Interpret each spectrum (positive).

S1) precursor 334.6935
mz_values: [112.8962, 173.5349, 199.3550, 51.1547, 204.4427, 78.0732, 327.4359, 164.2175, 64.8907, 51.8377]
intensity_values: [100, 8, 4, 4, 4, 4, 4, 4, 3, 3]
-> Likely inorganic or metal-containing ion. A better scan would help confirm this. Retention 1350 s. Energy setting: 35.

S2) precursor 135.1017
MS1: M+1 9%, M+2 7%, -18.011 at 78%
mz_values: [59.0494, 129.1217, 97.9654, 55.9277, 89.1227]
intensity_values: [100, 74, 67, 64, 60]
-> C6H15O3+; most likely C6H14O3 as [M+H]+. No structure assigned. Some main peaks are unassigned, so the spectrum may be mixed. Retention 1350 s. Energy setting: 35.

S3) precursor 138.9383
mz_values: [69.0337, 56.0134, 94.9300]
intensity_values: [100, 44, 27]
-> Tentative composition C4HClNaS+. A better scan would help confirm this. Some main peaks are unassigned, so the spectrum may be mixed. The spectrum may be mixed. Retention 1350 s. Energy setting: 35.

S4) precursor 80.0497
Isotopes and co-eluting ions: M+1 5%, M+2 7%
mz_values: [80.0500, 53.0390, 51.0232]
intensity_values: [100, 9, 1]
label: ["precursor", "C4H5+ (loss of HCN)", "C4H3+ (loss of CH3N)"]
-> Composition C5H6N+; not identified further. Retention 1351 s. Energy setting: 35.

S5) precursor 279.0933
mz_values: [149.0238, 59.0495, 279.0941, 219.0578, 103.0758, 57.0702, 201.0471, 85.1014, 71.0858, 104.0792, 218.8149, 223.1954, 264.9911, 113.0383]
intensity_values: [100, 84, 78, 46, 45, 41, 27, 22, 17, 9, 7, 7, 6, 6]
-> Tentative composition C18H16OP+. The spectrum may be mixed. Retention 1351 s. Energy setting: 35.

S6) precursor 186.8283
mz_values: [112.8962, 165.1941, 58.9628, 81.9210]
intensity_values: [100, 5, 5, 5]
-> Likely inorganic or metal-containing ion. Retention 1352 s. Energy setting: 35.

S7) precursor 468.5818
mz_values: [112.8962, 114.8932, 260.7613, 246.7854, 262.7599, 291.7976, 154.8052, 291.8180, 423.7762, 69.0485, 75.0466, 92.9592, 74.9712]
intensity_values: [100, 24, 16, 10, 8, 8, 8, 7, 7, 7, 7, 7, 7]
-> Likely inorganic or metal-containing ion. Retention 1352 s. Energy setting: 35.

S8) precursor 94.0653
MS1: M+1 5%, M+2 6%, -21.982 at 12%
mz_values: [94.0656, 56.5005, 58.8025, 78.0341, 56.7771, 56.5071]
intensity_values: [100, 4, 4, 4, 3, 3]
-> Composition C6H8N+; not identified further. A better scan would help confirm this. Retention 1352 s. Energy setting: 35.

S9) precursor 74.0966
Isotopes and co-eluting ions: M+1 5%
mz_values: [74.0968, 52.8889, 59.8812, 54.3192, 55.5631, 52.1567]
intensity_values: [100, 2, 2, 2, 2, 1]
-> Tentative composition C4H12N+. A better scan would help confirm this. Retention 1353 s. Energy setting: 35.

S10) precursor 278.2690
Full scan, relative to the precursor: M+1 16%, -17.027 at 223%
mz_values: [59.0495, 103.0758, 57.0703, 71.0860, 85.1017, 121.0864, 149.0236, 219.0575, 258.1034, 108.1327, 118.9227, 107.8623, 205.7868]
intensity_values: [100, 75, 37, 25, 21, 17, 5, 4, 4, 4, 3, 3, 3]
label: ["C3H7O+", "C5H11O2+ (loss of C10H25NO)", "C4H9+", "C5H11+", "C6H13+ (loss of C9H23NO3)", "C5H13O3+ (loss of C10H23N)", null, null, null, null, null, null, null]
-> Tentatively 1-[2-(2-methoxyethoxy)ethoxy]decane, CCCCCCCCCCOCCOCCOC or a related isomer (C15H32O3, [M+NH4]+). Class: Organooxygen compounds. Retention 1354 s. Energy setting: 35.
Structure candidates for C15H32O3 [M+NH4]+, most likely first: 1-[2-(2-methoxyethoxy)ethoxy]decane, CCCCCCCCCCOCCOCCOC 52% | 2-(1-decoxypropan-2-yloxy)ethanol, CCCCCCCCCCOCC(C)OCCO 4% | none of these 44%

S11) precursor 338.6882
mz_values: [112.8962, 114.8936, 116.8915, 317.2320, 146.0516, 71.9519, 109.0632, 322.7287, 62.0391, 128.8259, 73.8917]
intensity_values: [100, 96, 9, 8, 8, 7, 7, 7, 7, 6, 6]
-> Likely inorganic or metal-containing ion. A better scan would help confirm this. Retention 1355 s. Energy setting: 35.

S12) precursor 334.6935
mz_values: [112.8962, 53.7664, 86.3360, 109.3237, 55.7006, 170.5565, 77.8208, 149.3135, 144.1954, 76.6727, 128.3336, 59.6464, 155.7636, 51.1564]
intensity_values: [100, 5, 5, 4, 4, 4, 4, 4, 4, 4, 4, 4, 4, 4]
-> Likely inorganic or metal-containing ion. A better scan would help confirm this. Retention 1355 s. Energy setting: 35.

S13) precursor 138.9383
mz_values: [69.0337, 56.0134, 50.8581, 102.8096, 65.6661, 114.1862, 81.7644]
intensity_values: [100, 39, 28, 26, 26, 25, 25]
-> Tentative composition C4HClNaS+. A better scan would help confirm this. Some main peaks are unassigned, so the spectrum may be mixed. The spectrum may be mixed. Retention 1355 s. Energy setting: 35.

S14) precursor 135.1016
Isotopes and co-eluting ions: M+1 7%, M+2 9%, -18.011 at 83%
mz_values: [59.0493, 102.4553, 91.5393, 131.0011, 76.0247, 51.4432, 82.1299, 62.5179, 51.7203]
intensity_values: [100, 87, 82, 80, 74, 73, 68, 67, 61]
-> C6H15O3+; most likely C6H14O3 as [M+H]+. No structure assigned. Some main peaks are unassigned, so the spectrum may be mixed. Retention 1355 s. Energy setting: 35.

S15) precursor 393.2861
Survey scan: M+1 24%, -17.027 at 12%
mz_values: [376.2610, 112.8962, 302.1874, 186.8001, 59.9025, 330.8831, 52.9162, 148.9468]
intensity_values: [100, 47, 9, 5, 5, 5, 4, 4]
label: ["C21H34N3O3+ (loss of NH3)", null, null, null, null, null, null, null]
-> Tentative composition C21H37N4O3+. A better scan would help confirm this. Retention 1356 s. Energy setting: 35.

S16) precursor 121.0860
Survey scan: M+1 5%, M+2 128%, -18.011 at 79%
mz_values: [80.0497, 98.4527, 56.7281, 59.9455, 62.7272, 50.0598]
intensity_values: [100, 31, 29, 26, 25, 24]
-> Tentative composition C5H13O3+. Some main peaks are unassigned, so the spectrum may be mixed. Retention 1356 s. Energy setting: 35.

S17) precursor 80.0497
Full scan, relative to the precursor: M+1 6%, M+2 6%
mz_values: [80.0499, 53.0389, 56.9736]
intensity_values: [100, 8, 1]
label: ["precursor", "C4H5+ (loss of HCN)", null]
-> Composition C5H6N+; not identified further. A better scan would help confirm this. Retention 1356 s. Energy setting: 35.

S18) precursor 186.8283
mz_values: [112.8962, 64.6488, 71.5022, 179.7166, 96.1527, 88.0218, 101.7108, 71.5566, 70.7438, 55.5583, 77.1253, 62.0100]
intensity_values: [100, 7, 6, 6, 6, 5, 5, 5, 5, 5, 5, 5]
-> Likely inorganic or metal-containing ion. A better scan would help confirm this. Retention 1357 s. Energy setting: 35.

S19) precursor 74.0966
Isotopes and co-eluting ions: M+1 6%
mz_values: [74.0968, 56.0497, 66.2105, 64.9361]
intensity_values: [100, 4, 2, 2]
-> Tentative composition C4H12N+. A better scan would help confirm this. Retention 1359 s. Energy setting: 35.

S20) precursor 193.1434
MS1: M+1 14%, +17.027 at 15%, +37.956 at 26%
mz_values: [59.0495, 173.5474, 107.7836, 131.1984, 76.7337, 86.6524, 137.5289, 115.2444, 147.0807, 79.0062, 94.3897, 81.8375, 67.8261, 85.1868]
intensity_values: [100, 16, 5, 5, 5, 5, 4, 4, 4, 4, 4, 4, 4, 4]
label: ["C3H7O+ (loss of C6H14O3)", null, null, null, null, null, null, null, null, null, null, null, null, null]
-> Tentative composition C9H21O4+. Retention 1359 s. Energy setting: 35.

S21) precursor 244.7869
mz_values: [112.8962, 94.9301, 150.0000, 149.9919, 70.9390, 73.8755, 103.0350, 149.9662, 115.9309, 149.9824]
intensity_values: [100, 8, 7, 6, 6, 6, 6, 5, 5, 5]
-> Likely inorganic or metal-containing ion. Retention 1360 s. Energy setting: 35.

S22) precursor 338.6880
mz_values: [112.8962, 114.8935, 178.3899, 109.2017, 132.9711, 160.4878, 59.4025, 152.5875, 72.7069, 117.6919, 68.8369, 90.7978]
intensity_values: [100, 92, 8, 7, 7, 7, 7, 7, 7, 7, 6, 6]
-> Likely inorganic or metal-containing ion. A better scan would help confirm this. Retention 1360 s. Energy setting: 35.

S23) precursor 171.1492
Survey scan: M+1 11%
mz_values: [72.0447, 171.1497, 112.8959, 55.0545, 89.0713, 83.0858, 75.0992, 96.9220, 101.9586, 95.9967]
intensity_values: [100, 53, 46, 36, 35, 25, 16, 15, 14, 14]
label: ["C3H6NO+ (loss of C6H13N)", "precursor", null, "C4H7+ (loss of C5H12N2O)", "C3H9N2O+ (loss of C6H10)", "C6H11+ (loss of C3H8N2O)", null, null, null, null]
-> [M+H]+ of C9H18N2O; best candidate, uncertain: 3-Cyclohexyl-1,1-dimethylurea, CN(C)C(=O)NC1CCCCC1. Retention 1361 s. Energy setting: 35.
Structure candidates for C9H18N2O [M+H]+, most likely first: 3-Cyclohexyl-1,1-dimethylurea, CN(C)C(=O)NC1CCCCC1 58% | N,N,4,4,6-pentamethyl-5,6-dihydro-1,3-oxazin-2-amine, CC1CC(C)(C)N=C(N(C)C)O1 5% | none of these 37%

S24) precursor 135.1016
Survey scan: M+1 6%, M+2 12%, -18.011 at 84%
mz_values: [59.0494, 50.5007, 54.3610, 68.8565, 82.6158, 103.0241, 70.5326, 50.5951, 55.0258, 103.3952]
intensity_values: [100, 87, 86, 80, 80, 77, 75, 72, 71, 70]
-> C6H15O3+; most likely C6H14O3 as [M+H]+. No structure assigned. Some main peaks are unassigned, so the spectrum may be mixed. Retention 1361 s. Energy setting: 35.

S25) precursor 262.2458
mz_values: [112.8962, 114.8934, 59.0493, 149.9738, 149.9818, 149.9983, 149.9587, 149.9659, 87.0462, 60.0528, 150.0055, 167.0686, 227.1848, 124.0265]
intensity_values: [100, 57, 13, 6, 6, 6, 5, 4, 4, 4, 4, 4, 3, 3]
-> Composition C15H33O3+; not identified further. What was isolated is the M+1 isotope of that ion. The spectrum may be mixed. Retention 1361 s. Energy setting: 35.

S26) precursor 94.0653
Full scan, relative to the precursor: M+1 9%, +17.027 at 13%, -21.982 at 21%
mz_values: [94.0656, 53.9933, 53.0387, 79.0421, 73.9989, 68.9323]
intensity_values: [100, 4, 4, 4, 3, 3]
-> Composition C6H8N+; not identified further. Retention 1362 s. Energy setting: 35.

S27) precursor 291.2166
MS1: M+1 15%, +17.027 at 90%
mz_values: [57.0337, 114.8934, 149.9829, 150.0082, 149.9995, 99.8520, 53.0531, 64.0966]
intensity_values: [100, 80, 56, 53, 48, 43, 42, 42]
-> Tentative composition C15H31O5+. Some main peaks are unassigned, so the spectrum may be mixed. Retention 1363 s. Energy setting: 35.

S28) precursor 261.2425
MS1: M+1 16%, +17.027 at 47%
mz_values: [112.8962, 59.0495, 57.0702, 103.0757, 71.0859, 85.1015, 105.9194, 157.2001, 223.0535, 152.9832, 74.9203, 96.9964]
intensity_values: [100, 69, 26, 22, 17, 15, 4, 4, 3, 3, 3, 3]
label: [null, "C3H7O+", "C4H9+", "C5H11O2+ (loss of C10H22O)", "C5H11+ (loss of C10H22O3)", "C6H13+ (loss of C9H20O3)", null, null, null, null, null, null]
-> C15H33O3+; most likely C15H32O3 as [M+H]+. No structure assigned. Class: Organooxygen compounds. Retention 1364 s. Energy setting: 35.
Structure candidates for C15H32O3 [M+H]+, most likely first: 1-[2-(2-methoxyethoxy)ethoxy]decane, CCCCCCCCCCOCCOCCOC 45% | none of these 55%

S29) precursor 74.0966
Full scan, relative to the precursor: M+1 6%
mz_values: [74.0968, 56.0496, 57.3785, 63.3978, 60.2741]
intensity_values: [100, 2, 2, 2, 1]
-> Tentative composition C4H12N+. A better scan would help confirm this. Retention 1364 s. Energy setting: 35.

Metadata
Organism or sample type: Vibrio cholerae
Acquired on: Thermo Fusion Orbitrap
Study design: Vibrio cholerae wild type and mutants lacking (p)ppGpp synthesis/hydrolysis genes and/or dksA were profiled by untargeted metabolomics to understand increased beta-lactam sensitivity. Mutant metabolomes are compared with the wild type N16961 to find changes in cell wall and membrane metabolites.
Genotype: wild type
Strain: N16961 background
Material: bacterial cells
Method: hilic pos
Run details: sample source: Bacterial origin
Dataset: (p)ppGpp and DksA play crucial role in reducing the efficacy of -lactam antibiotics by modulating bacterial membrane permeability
